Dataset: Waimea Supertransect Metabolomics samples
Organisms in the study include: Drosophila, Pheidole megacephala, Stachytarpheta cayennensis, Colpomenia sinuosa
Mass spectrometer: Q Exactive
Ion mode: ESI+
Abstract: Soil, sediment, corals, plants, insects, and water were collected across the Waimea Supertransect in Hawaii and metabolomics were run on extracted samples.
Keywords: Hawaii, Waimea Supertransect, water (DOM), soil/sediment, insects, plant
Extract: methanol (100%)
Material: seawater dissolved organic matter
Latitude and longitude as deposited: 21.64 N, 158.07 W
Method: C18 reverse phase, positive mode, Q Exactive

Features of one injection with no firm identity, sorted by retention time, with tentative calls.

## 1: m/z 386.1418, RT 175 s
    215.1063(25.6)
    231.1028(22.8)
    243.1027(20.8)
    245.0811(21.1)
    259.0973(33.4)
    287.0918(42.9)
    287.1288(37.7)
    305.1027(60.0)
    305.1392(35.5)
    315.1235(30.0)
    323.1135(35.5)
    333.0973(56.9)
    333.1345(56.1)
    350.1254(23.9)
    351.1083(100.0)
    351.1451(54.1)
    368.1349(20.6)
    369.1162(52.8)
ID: Precursor loses NH3 to 369.1162. No confident formula. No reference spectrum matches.

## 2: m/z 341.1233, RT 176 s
    159.0808(14.2) C11H11O+
    161.0959(16.3) C11H13O+
    187.1124(13.5) C13H15O+
    189.0911(17.1) C12H13O2+
    203.1072(13.5) C13H15O2+
    213.0913(13.9) C14H13O2+
    217.0854(15.6) C13H13O3+
    231.1014(20.2) C14H15O3+
    259.0965(20.1) C15H15O4+ loss of CH6O4
    277.1096(22.2) C15H17O5+ loss of CH2O2 + H2O
    278.1035(13.5)
    305.1038(23.4) C16H17O6+ loss of 2 H2O
    306.0979(16.9)
    309.1039(14.5)
    323.1198(42.2)
    324.1097(22.4)
    324.1482(17.5)
    341.1266(100.0) C16H21O8+ precursor
ID: Ion C16H21O8+, likely [M+H]+ of C16H20O8; structure open.

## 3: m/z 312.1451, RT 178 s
    127.0393(18.8) C6H7O3+
    175.0753(12.9) C11H11O2+
    206.1173(13.3) C12H16NO2+
    234.0760(12.1) C12H12NO4+ loss of C3H10O2
    234.1126(22.6) C13H16NO3+ loss of C2H6O3
    248.0917(18.2) C13H14NO4+ loss of C2H8O2
    248.1293(12.0) C14H18NO3+ loss of CH2O2 + H2O
    262.1072(15.2) C14H16NO4+ loss of CH6O2
    266.1036(18.9) C13H16NO5+ loss of C2H6O
    266.1378(26.4)
    276.0883(15.8)
    276.1246(20.8) C15H18NO4+ loss of 2 H2O
    277.1084(12.8) C15H17O5+ loss of H2O + NH3
    280.1191(27.7) C14H18NO5+ loss of CH4O
    294.0982(37.4)
    294.1344(38.3) C15H20NO5+ loss of H2O
    295.1217(15.1)
    312.1450(100.0) C15H22NO6+ precursor
ID: Ion C15H22NO6+, likely [M+H]+ of C15H21NO6; structure open.

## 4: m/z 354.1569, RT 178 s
    165.0545(22.0) C9H9O3+
    262.1091(16.4) C14H16NO4+ loss of C3H8O3
    273.1130(26.4) C16H17O4+ loss of CH7NO3
    276.0885(17.9) C14H14NO5+ loss of C3H10O2
    276.1245(18.2) C15H18NO4+ loss of C2H6O3
    290.1043(31.4) C15H16NO5+ loss of C2H8O2
    291.1244(18.4) C16H19O5+ loss of CH5NO2
    301.1074(15.6) C17H17O5+ loss of 2 H2O + NH3
    308.1139(22.4) C15H18NO6+ loss of C2H6O
    308.1498(16.7) C16H22NO5+ loss of CH2O2
    309.1446(17.5)
    318.0983(28.8)
    318.1357(23.7) C17H20NO5+ loss of 2 H2O
    319.1201(51.3) C17H19O6+ loss of H2O + NH3
    336.1086(57.5)
    336.1464(50.3) C17H22NO6+ loss of H2O
    337.1331(51.9)
    354.1554(100.0) C17H24NO7+ precursor
ID: Composition C17H24NO7+; not identified further.

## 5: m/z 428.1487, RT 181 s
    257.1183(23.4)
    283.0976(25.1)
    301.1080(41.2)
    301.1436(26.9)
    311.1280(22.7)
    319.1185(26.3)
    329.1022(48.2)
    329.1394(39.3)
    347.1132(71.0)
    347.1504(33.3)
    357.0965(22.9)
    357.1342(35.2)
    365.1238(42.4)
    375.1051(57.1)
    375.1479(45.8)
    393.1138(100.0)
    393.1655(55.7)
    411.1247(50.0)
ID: Precursor loses NH3 to 411.1247, H2O + NH3 to 393.1138. No confident formula. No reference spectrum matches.

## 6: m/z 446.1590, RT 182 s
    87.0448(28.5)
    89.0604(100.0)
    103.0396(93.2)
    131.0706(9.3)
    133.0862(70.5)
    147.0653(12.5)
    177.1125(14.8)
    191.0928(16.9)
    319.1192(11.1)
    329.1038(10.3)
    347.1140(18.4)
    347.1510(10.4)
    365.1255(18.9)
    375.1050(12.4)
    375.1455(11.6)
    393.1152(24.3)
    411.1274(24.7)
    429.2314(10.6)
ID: By mass alone: 103.0396 C4H7O3+, 89.0604 C4H9O2+, 87.0448 C4H7O2+. Commonly read as 89.0604 (polyethylene glycol unit), though other structures fit. No confident formula. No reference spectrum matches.

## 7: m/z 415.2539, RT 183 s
    87.0448(8.8) C4H7O2+
    89.0604(100.0) C4H9O2+ (*CCOCCO)
    95.0498(3.5)
    113.0596(2.3)
    133.0862(56.4) C6H13O3+ (*CCOCCOCCO)
    173.0964(2.7)
    177.1121(10.7) C8H17O4+ (*CCOCCOCCOCCO)
    189.0912(2.4)
    259.0985(3.0)
    305.1037(3.1)
    316.1266(3.1)
    333.1350(3.2)
    334.1365(2.5)
    351.1086(2.5)
    362.1309(5.2)
    379.1408(3.6)
    380.1000(2.4)
    380.1434(5.3)
ID: [M+H]+ of C18H38O10, probably Nonaethylene glycol, OCCOCCOCCOCCOCCOCCOCCOCCOCCO. Likely class: Organooxygen compounds.
Chance of each structure for C18H38O10 [M+H]+: Nonaethylene glycol, OCCOCCOCCOCCOCCOCCOCCOCCOCCO 0.88 | not listed 0.12

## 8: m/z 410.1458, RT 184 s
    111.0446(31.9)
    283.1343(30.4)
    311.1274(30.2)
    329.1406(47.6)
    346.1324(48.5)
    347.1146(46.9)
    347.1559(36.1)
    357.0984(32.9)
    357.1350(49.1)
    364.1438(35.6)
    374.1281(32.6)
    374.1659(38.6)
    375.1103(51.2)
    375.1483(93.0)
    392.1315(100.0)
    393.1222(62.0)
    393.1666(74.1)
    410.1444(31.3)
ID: Precursor loses H2O + NH3 to 375.1103, CH2O2 + H2O to 346.1324. No confident formula. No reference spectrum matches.

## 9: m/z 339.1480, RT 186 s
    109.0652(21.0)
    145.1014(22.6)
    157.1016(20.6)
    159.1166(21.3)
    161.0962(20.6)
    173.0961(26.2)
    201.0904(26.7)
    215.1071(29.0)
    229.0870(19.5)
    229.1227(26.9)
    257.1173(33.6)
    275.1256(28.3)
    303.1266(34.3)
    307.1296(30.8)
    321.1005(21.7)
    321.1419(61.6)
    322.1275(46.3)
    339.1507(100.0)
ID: Precursor loses 2 H2O to 303.1266. By mass alone: 157.1016 C12H13+, 145.1014 C11H13+. No confident formula. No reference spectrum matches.

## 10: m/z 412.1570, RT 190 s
    243.1025(23.5) C15H15O3+
    267.1028(22.4) C17H15O3+
    285.1133(34.7) C17H17O4+
    313.1072(37.6) C18H17O5+ loss of CH9NO4
    313.1436(33.3)
    331.1183(64.4) C18H19O6+ loss of CH7NO3
    331.1540(34.6)
    341.1035(23.9) C19H17O6+ loss of H9NO3
    348.1486(25.0)
    349.1294(50.0) C18H21O7+ loss of CH5NO2
    359.1109(57.2)
    359.1479(41.0)
    377.1211(100.0)
    377.1690(41.6)
    394.1525(35.9) C19H24NO8+ loss of H2O
    395.1308(68.2)
    395.1737(27.1)
    412.1566(48.0)
ID: Composition C19H26NO9+; not identified further.

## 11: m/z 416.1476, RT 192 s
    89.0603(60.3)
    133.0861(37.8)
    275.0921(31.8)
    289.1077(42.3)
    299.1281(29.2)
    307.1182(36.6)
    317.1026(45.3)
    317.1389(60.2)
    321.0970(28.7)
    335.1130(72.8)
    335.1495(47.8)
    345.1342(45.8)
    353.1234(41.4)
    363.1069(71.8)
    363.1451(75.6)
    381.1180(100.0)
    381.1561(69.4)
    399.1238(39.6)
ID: Precursor loses NH3 to 399.1238. By mass alone: 89.0603 C4H9O2+. Commonly read as 89.0603 (polyethylene glycol unit), though other structures fit. No confident formula. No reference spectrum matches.

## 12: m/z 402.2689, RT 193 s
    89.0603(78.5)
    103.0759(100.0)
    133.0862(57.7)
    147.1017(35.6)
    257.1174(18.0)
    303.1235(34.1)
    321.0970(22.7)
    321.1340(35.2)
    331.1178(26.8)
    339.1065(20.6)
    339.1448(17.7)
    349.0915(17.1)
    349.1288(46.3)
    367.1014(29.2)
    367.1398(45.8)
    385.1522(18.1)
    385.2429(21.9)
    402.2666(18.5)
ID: Tentatively COCCOCCOCCOCCOCCOCCOCCOCCO or a related isomer (C17H36O9, [M+NH4]+). Much of the strong signal is not assigned to this ion.

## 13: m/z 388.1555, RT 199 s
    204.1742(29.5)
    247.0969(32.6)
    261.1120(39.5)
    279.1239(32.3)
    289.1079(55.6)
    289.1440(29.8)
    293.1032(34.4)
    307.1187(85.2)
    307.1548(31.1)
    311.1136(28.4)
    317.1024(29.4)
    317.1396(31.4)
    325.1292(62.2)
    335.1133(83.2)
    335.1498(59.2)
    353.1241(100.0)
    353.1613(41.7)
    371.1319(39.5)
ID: No confident formula. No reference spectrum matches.

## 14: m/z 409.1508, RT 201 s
    109.0653(29.3) C7H9O+
    143.0859(29.7) C11H11+
    189.0915(35.3) C12H13O2+
    215.1073(30.3) C14H15O2+
    239.1073(34.9) C16H15O2+
    243.1022(34.5) C15H15O3+
    255.1389(34.8) C17H19O2+
    281.1183(38.7) C18H17O3+
    285.1125(37.7) C17H17O4+
    299.1281(44.4) C18H19O4+
    327.1228(36.2) C19H19O5+ loss of CH6O4
    327.1596(34.7)
    345.1351(52.9) C19H21O6+ loss of CH2O2 + H2O
    363.1468(32.6) C19H23O7+ loss of CH2O2
    373.1239(46.6)
    377.1322(33.4)
    391.1406(91.8) C20H23O8+ loss of H2O
    409.1492(100.0) C20H25O9+ precursor
ID: [M+H]+ of C20H24O9; best candidate, uncertain: Eurycomanone, C=C1C(O)C2(O)OCC34C(CC5C(C)=CC(=O)C(O)C5(C)C23)OC(=O)C(O)C14O.
Chance of each structure for C20H24O9 [M+H]+: Eurycomanone, C=C1C(O)C2(O)OCC34C(CC5C(C)=CC(=O)C(O)C5(C)C23)OC(=O)C(O)C14O 0.52 | CC1=CC(=O)C(O)C2(C)C1CC1OC(=O)C(O)C3(O)C(C)C4(O)C(=O)OCC13C42 0.08 | C=C1C(O)C(O)C2C3(C)C4CC5OC(=O)C(O)C1(O)C52COC3(O)C(=O)C=C4C 0.05 | not listed 0.35

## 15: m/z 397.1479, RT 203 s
    81.0706(26.3) C6H9+
    109.0653(25.2) C7H9O+
    114.0918(100.0)
    119.0859(24.7) C9H11+
    157.1011(24.6) C12H13+
    173.0963(24.8) C12H13O+
    227.1075(34.7) C15H15O2+
    231.1020(26.5) C14H15O3+
    273.1130(31.3) C16H17O4+
    287.1286(32.4) C17H19O4+
    315.1232(33.8) C18H19O5+ loss of CH6O4
    319.1166(26.0)
    333.1345(36.4) C18H21O6+ loss of CH2O2 + H2O
    361.1256(39.1)
    362.1257(24.4)
    379.1348(35.9)
    380.1330(26.2)
    397.1427(44.4)
ID: Ion C19H25O9+, likely [M+H]+ of C19H24O9; structure open. This scan alone may not settle the call.

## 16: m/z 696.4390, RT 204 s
    87.0447(19.3) C4H7O2+
    89.0604(100.0) C4H9O2+ (*CCOCCO)
    117.0911(2.1)
    131.0708(4.8) C6H11O3+
    133.0861(59.5) C6H13O3+ (*CCOCCOCCO)
    177.1125(16.4) C8H17O4+ (*CCOCCOCCOCCO)
    243.1015(2.2)
    260.8986(2.6)
    501.0512(2.6)
ID: [M+NH4]+ of C30H62O16, probably HO-PEG15-OH, OCCOCCOCCOCCOCCOCCOCCOCCOCCOCCOCCOCCOCCOCCOCCO. Likely class: Organooxygen compounds.
Chance of each structure for C30H62O16 [M+NH4]+: HO-PEG15-OH, OCCOCCOCCOCCOCCOCCOCCOCCOCCOCCOCCOCCOCCOCCOCCO 0.89 | not listed 0.11

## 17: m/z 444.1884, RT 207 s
    103.0395(26.4) C4H7O3+
    285.1126(32.2) C17H17O4+
    299.1282(31.8) C18H19O4+
    303.1230(32.6) C17H19O5+
    317.1391(36.1) C18H21O5+
    327.1229(28.0) C19H19O5+
    331.1180(37.1) C18H19O6+
    345.1335(70.4) C19H21O6+ loss of CH9NO4
    345.1716(28.3)
    349.1280(37.9) C18H21O7+ loss of C2H9NO3
    363.1440(78.5) C19H23O7+ loss of CH7NO3
    373.1260(34.8)
    377.1223(27.0) C19H21O8+ loss of CH9NO2
    381.1577(37.9) C19H25O8+ loss of CH5NO2
    391.1369(100.0)
    391.1779(28.8)
    409.1491(94.9) C20H25O9+ loss of H2O + NH3
    427.1617(39.1) C20H27O10+ loss of NH3
ID: Ion C20H30NO10+, likely [M+NH4]+ of C20H26O10; structure open.

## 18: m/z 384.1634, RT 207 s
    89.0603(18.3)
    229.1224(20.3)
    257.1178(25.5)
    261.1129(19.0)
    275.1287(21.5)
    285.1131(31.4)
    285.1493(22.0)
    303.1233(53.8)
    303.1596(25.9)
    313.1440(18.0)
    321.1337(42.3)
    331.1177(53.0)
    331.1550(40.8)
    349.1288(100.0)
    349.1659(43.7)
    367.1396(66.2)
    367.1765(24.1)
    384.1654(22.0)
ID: Likely calcium adduct ion: CaC13H32N2O6S+.

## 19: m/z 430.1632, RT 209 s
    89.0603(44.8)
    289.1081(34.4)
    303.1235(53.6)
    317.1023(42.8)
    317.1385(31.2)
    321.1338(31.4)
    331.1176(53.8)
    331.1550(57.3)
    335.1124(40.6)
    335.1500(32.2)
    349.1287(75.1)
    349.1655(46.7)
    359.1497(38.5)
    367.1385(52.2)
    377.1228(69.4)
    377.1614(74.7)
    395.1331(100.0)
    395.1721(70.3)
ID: By mass alone: 89.0603 C4H9O2+. Commonly read as 89.0603 (polyethylene glycol unit), though other structures fit. No confident formula. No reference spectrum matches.

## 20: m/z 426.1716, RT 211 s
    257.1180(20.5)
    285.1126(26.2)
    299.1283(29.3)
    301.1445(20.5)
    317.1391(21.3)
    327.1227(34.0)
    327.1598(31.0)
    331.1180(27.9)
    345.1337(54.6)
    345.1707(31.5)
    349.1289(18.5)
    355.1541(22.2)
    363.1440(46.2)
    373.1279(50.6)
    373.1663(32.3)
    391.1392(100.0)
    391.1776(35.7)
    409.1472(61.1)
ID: Precursor loses NH3 to 409.1472. Ranked ion formulas (unconfirmed): C24H28NO4S+ (score 0.09, explains 87%). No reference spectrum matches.

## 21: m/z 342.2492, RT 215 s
    87.0811(14.4) C5H11O+
    89.0603(100.0) C4H9O2+
    117.0915(2.5)
    131.1069(34.8) C7H15O2+
    133.0862(42.1) C6H13O3+
    175.1331(9.9) C9H19O3+
    177.1123(11.0) C8H17O4+
    261.1130(2.3)
    279.1228(2.3)
    281.1962(2.3)
    283.1755(5.4) C12H27O7+ loss of C3H9N
    307.1178(3.6)
    307.1539(2.3)
    325.1317(3.0)
    325.2223(32.5) C15H33O7+ loss of NH3
    342.2448(2.4)
ID: [M+NH4]+ of C15H32O7; best candidate, uncertain: CCCOCCOCCOCCOCCOCCOCCO. Likely class: Organooxygen compounds.
Chance of each structure for C15H32O7 [M+NH4]+: CCCOCCOCCOCCOCCOCCOCCO 0.64 | not listed 0.36

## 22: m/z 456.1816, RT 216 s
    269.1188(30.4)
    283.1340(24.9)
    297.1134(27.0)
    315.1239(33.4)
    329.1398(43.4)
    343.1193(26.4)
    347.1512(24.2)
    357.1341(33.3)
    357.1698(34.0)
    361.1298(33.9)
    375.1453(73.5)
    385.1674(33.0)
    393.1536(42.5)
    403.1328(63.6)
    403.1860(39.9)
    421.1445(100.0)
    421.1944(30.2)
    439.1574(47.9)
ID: Reads as metal adduct ion.

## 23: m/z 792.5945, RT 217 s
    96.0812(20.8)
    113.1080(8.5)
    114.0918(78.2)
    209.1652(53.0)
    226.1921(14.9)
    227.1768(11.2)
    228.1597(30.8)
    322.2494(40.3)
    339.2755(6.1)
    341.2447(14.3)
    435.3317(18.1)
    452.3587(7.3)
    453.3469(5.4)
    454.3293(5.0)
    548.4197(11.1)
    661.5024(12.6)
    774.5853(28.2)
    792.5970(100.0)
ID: Precursor loses H2O to 774.5853. By mass alone: 113.1080 C6H13N2+, 96.0812 C6H10N+. No confident formula. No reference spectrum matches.

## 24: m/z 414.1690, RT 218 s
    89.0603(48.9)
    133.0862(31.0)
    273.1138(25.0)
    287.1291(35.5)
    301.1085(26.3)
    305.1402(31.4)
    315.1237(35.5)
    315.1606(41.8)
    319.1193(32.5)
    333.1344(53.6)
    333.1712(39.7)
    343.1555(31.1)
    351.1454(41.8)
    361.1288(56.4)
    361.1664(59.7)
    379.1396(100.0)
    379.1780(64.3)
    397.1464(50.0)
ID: Reads as metal adduct ion.

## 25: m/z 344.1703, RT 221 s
    83.0498(61.6) C5H7O+
    137.0601(31.8) C8H9O2+
    189.0907(31.8) C12H13O2+
    203.1069(33.3) C13H15O2+
    217.0866(29.2) C13H13O3+
    217.1224(30.8) C14H17O2+
    231.1018(32.8) C14H15O3+
    235.0968(43.8) C13H15O4+
    245.1174(35.0) C15H17O3+ loss of CH9NO4
    249.1128(38.5) C14H17O4+ loss of C2H9NO3
    263.1286(64.1) C15H19O4+ loss of CH7NO3
    277.1082(34.8) C15H17O5+ loss of CH9NO2
    281.1391(54.1) C15H21O5+ loss of CH5NO2
    291.1237(68.1) C16H19O5+ loss of 2 H2O + NH3
    291.1599(86.7)
    309.1340(98.2) C16H21O6+ loss of H2O + NH3
    309.1708(100.0)
    327.1446(75.0) C16H23O7+ loss of NH3
ID: Ion C16H26NO7+, likely [M+NH4]+ of C16H22O7; structure open.
